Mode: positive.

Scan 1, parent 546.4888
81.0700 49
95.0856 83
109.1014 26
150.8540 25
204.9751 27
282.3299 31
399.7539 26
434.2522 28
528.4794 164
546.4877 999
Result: Best ion formula, uncertain: C35H64NO3+. RT = 474 s.
Assigned peaks: m/z 81.0700 C6H9+; m/z 95.0856 C7H11+; m/z 109.1014 C8H13+; m/z 528.4794 C35H62NO2+ (loss of H2O); m/z 546.4877 C35H64NO3+ precursor
Structure candidates for C35H63NO3 [M+H]+, most likely first: CCCCCCCCCCCCCCCC(=O)NC(CO)(CO)CCc1ccc(CCCCCCCC)cc1 20%; none of these 80%

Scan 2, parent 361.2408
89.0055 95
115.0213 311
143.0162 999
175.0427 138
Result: [M+H]+ of C19H36O4S; a weak lead is methyl 3-(3-dodecoxy-3-oxopropyl)sulfanylpropanoate, CCCCCCCCCCCCOC(=O)CCSCCC(=O)OC or something close to it. RT = 474 s.
Assigned peaks: m/z 89.0055 C3H5OS+; m/z 115.0213 C5H7OS+; m/z 143.0162 C6H7O2S+; m/z 175.0427 C7H11O3S+ (loss of C12H26O)
Structure candidates for C19H36O4S [M+H]+, most likely first: methyl 3-(3-dodecoxy-3-oxopropyl)sulfanylpropanoate, CCCCCCCCCCCCOC(=O)CCSCCC(=O)OC 51%; 3-(3-oxo-3-tridecoxypropyl)sulfanylpropanoic acid, CCCCCCCCCCCCCOC(=O)CCSCCC(=O)O 4%; none of these 45%

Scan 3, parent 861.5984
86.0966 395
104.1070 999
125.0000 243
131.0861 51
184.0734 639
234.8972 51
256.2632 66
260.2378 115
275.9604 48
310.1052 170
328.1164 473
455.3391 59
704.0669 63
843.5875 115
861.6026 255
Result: Best ion formula, uncertain: C45H86N2O11P+. RT = 477 s.
Assigned peaks: m/z 86.0966 C5H12N+; m/z 104.1070 C5H14NO+; m/z 125.0000 C2H6O4P+; m/z 131.0861 C10H11+; m/z 184.0734 C5H15NO4P+; m/z 256.2632 C16H34NO+; m/z 260.2378 C18H30N+; m/z 310.1052 C11H21NO7P+; m/z 843.5875 C45H84N2O10P+ (loss of H2O); m/z 861.6026 C45H86N2O11P+ precursor

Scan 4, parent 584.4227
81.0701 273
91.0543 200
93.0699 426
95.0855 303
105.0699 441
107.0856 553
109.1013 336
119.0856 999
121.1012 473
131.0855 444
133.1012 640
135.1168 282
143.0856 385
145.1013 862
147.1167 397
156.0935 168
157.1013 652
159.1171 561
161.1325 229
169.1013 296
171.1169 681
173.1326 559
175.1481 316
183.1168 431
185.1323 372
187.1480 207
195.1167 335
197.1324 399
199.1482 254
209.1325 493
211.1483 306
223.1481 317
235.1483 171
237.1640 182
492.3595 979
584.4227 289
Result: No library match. Ranked ion formulas (unconfirmed): C36H59NO3P+ 0.09. Low-mass fragments fit 173.1326 C13H17+, 171.1169 C13H15+, 169.1013 C13H13+, 161.1325 C12H17+, 159.1171 C12H15+, 157.1013 C12H13+, 147.1167 C11H15+, 145.1013 C11H13+, 143.0856 C11H11+, 135.1168 C10H15+, 133.1012 C10H13+, 131.0855 C10H11+, 121.1012 C9H13+, 119.0856 C9H11+, 109.1013 C8H13+, 107.0856 C8H11+, 105.0699 C8H9+, 95.0855 C7H11+, 93.0699 C7H9+, 91.0543 C7H7+, 81.0701 C6H9+. Possible markers: 91.0543 (benzyl or tropylium). RT = 483 s

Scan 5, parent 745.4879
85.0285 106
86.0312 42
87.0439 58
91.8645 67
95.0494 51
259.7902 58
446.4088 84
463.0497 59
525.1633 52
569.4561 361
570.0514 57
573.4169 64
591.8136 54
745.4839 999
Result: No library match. No confident formula. Precursor loses C6H8O6 to 569.4561. Low-mass fragments fit 95.0494 C6H7O+, 87.0439 C4H7O2+, 85.0285 C4H5O2+. RT = 494 s

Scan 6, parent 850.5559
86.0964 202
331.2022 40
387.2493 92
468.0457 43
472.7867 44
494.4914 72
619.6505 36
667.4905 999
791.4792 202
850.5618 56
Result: Best ion formula, uncertain: C45H82NNaO10P+. RT = 502 s.
Assigned peaks: m/z 86.0964 C5H12N+; m/z 494.4914 C32H64NO2+; m/z 791.4792 C42H73NaO10P+ (loss of C3H9N); m/z 850.5618 C45H82NNaO10P+ precursor

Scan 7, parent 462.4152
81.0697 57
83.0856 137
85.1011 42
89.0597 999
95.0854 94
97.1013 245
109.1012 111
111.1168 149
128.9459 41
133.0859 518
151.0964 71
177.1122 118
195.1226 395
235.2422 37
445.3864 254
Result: [M+NH4]+ of C26H52O5; a weak lead is 2-[2-[2-(2-octadec-9-enoxyethoxy)ethoxy]ethoxy]ethanol, CCCCCCCCC=CCCCCCCCCOCCOCCOCCOCCO or something close to it. Likely class: Organooxygen compounds. RT = 505 s.
Assigned peaks: m/z 81.0697 C6H9+; m/z 83.0856 C6H11+; m/z 85.1011 C6H13+; m/z 95.0854 C7H11+; m/z 97.1013 C7H13+; m/z 109.1012 C8H13+; m/z 111.1168 C8H15+; m/z 151.0964 C6H15O4+; m/z 195.1226 C8H19O5+; m/z 445.3864 C26H53O5+ (loss of NH3)
Structure candidates for C26H52O5 [M+NH4]+, most likely first: 2-[2-[2-(2-octadec-9-enoxyethoxy)ethoxy]ethoxy]ethanol, CCCCCCCCC=CCCCCCCCCOCCOCCOCCOCCO 63%; none of these 37%

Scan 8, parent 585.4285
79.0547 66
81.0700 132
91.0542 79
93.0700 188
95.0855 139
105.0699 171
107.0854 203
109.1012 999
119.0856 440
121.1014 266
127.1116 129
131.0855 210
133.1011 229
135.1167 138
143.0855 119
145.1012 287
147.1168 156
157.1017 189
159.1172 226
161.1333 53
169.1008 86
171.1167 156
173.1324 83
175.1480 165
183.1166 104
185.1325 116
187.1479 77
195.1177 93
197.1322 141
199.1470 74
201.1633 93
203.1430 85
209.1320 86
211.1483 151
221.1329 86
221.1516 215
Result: [M+H]+ of C40H56O3; a weak lead is Antheraxanthin, CC(C=CC=C(C)C=CC1=C(C)CC(O)CC1(C)C)=CC=CC=C(C)C=CC=C(C)C=CC12OC1(C)CC(O)CC2(C)C or something close to it. Likely class: Prenol lipids. RT = 509 s.
Assigned peaks: m/z 79.0547 C6H7+; m/z 81.0700 C6H9+; m/z 91.0542 C7H7+; m/z 93.0700 C7H9+; m/z 95.0855 C7H11+; m/z 105.0699 C8H9+; m/z 107.0854 C8H11+; m/z 109.1012 C8H13+; m/z 119.0856 C9H11+; m/z 121.1014 C9H13+; m/z 127.1116 C8H15O+; m/z 131.0855 C10H11+; m/z 133.1011 C10H13+; m/z 135.1167 C10H15+; m/z 143.0855 C11H11+; m/z 145.1012 C11H13+; m/z 147.1168 C11H15+; m/z 157.1017 C12H13+; m/z 159.1172 C12H15+; m/z 161.1333 C12H17+; m/z 169.1008 C13H13+; m/z 171.1167 C13H15+; m/z 173.1324 C13H17+; m/z 175.1480 C13H19+; m/z 183.1166 C14H15+; m/z 185.1325 C14H17+; m/z 187.1479 C14H19+; m/z 195.1177 C15H15+; m/z 197.1322 C15H17+; m/z 199.1470 C15H19+; m/z 201.1633 C15H21+; m/z 203.1430 C14H19O+; m/z 209.1320 C16H17+; m/z 211.1483 C16H19+; m/z 221.1329 C17H17+
Structure candidates for C40H56O3 [M+H]+, most likely first: capsanthin, CC(C=CC=C(C)C=CC(=O)C1(C)CC(O)CC1(C)C)=CC=CC=C(C)C=CC=C(C)C=CC1=C(C)CC(O)CC1(C)C 30%; Antheraxanthin, CC(C=CC=C(C)C=CC1=C(C)CC(O)CC1(C)C)=CC=CC=C(C)C=CC=C(C)C=CC12OC1(C)CC(O)CC2(C)C 26%; CC(=O)CCCC(C)(C)C(=O)C=CC(C)=CC=CC(C)=CC=CC=C(C)C=CC=C(C)C=CC12OC1(C)CCCC2(C)C 6%; none of these 38%

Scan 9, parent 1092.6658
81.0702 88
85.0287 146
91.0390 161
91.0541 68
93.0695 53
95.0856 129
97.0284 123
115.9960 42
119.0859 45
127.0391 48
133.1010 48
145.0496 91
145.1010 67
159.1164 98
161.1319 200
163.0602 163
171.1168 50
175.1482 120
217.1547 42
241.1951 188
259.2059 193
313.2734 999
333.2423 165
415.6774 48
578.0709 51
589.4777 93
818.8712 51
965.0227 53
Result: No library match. No confident formula. Low-mass fragments fit 161.1319 C12H17+, 159.1164 C12H15+, 145.1010 C11H13+, 95.0856 C7H11+, 93.0695 C7H9+, 91.0541 C7H7+, 91.0390 C3H7O3+, 85.0287 C4H5O2+, 81.0702 C6H9+. RT = 510 s

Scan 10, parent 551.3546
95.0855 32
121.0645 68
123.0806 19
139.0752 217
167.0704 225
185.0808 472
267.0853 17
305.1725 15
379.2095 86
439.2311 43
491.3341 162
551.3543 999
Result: Likely formula C29H52O8 ([M+Na]+, ion C29H52NaO8+). RT = 511 s.
Assigned peaks: m/z 95.0855 C7H11+; m/z 121.0645 C8H9O+; m/z 123.0806 C8H11O+; m/z 139.0752 C8H11O2+; m/z 167.0704 C9H11O3+; m/z 185.0808 C9H13O4+; m/z 379.2095 C19H32NaO6+ (loss of C10H20O2); m/z 439.2311 C21H36NaO8+ (loss of C8H16); m/z 491.3341 C27H48NaO6+ (loss of C2H4O2); m/z 551.3543 C29H52NaO8+ precursor

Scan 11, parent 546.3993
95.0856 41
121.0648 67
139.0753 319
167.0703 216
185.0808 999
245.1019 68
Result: Likely formula C29H52O8 ([M+NH4]+, ion C29H56NO8+). Another ion of the same compound would help confirm this. RT = 511 s.
Assigned peaks: m/z 95.0856 C7H11+; m/z 121.0648 C8H9O+; m/z 139.0753 C8H11O2+; m/z 167.0703 C9H11O3+; m/z 185.0808 C9H13O4+; m/z 245.1019 C11H17O6+

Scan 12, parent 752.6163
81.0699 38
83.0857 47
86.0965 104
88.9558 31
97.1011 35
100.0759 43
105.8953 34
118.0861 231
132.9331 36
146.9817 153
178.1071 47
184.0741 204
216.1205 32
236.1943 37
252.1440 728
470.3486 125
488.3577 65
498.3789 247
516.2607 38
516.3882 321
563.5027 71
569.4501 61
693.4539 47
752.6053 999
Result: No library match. No confident formula. Low-mass fragments fit 118.0861 C5H12NO2+, 100.0759 C5H10NO+, 86.0965 C5H12N+, 83.0857 C6H11+, 81.0699 C6H9+. RT = 512 s

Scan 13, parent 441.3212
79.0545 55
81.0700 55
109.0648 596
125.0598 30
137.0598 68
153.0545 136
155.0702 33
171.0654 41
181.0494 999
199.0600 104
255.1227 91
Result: Best ion formula, uncertain: C25H45O6+. RT = 514 s.
Assigned peaks: m/z 79.0545 C6H7+; m/z 81.0700 C6H9+; m/z 109.0648 C7H9O+; m/z 137.0598 C8H9O2+; m/z 153.0545 C8H9O3+; m/z 171.0654 C8H11O4+; m/z 181.0494 C9H9O4+; m/z 199.0600 C9H11O5+; m/z 255.1227 C13H19O5+ (loss of C12H26O)
Structure candidates for C25H44O6 [M+H]+, most likely first: 3,4-bis(2-ethylhexoxycarbonyl)cyclohexane-1-carboxylic acid, CCCCC(CC)COC(=O)C1CCC(C(=O)O)CC1C(=O)OCC(CC)CCCC 9%; 3,5-bis(2-ethylhexoxycarbonyl)cyclohexane-1-carboxylic acid, CCCCC(CC)COC(=O)C1CC(C(=O)O)CC(C(=O)OCC(CC)CCCC)C1 5%; 2,5-bis(2-ethylhexoxycarbonyl)cyclohexane-1-carboxylic acid, CCCCC(CC)COC(=O)C1CCC(C(=O)OCC(CC)CCCC)C(C(=O)O)C1 5%; CC(C)CCCCCOC(=O)C1CCC(C(=O)O)CC1C(=O)OCCCCCC(C)C 4%; 3,4-bis(octoxycarbonyl)cyclohexane-1-carboxylic acid, CCCCCCCCOC(=O)C1CCC(C(=O)O)CC1C(=O)OCCCCCCCC 3%; none of these 74%

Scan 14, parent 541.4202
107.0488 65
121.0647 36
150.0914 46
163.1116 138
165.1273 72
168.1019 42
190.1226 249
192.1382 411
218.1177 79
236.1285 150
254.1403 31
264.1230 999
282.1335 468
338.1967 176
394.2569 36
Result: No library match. Ranked ion formulas (unconfirmed): C30H57N2O6+ 0.32. RT = 517 s

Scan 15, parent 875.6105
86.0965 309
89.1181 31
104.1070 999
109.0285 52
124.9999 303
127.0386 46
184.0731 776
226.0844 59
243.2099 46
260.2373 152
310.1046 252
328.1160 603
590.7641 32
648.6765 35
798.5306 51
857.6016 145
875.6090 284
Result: Best ion formula, uncertain: C46H88N2O11P+. RT = 517 s.
Assigned peaks: m/z 86.0965 C5H12N+; m/z 104.1070 C5H14NO+; m/z 109.0285 C6H5O2+; m/z 124.9999 C2H6O4P+; m/z 127.0386 C6H7O3+; m/z 184.0731 C5H15NO4P+; m/z 226.0844 C7H17NO5P+; m/z 243.2099 C18H27+; m/z 260.2373 C18H30N+; m/z 310.1046 C11H21NO7P+; m/z 798.5306 C43H77NO10P+ (loss of C3H11NO); m/z 857.6016 C46H86N2O10P+ (loss of H2O); m/z 875.6090 C46H88N2O11P+ precursor

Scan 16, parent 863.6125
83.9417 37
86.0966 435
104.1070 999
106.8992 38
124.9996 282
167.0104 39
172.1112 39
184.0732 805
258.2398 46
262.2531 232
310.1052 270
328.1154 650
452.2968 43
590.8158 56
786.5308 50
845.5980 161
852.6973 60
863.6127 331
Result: Best ion formula, uncertain: C45H88N2O11P+. RT = 517 s.
Assigned peaks: m/z 86.0966 C5H12N+; m/z 104.1070 C5H14NO+; m/z 124.9996 C2H6O4P+; m/z 184.0732 C5H15NO4P+; m/z 262.2531 C18H32N+; m/z 310.1052 C11H21NO7P+; m/z 328.1154 C11H23NO8P+; m/z 452.2968 C32H38NO+; m/z 786.5308 C42H77NO10P+ (loss of C3H11NO); m/z 845.5980 C45H86N2O10P+ (loss of H2O); m/z 863.6127 C45H88N2O11P+ precursor

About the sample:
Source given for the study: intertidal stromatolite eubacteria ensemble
MS platform: Q Exactive
Preparation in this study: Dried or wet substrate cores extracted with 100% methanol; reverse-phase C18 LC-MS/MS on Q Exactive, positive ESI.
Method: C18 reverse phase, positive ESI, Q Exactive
Extract: methanol (100%)
Material: stromatolite substrate core
Core depth: 0-1cm
Time: day 2
Setting: Middle of pool
Data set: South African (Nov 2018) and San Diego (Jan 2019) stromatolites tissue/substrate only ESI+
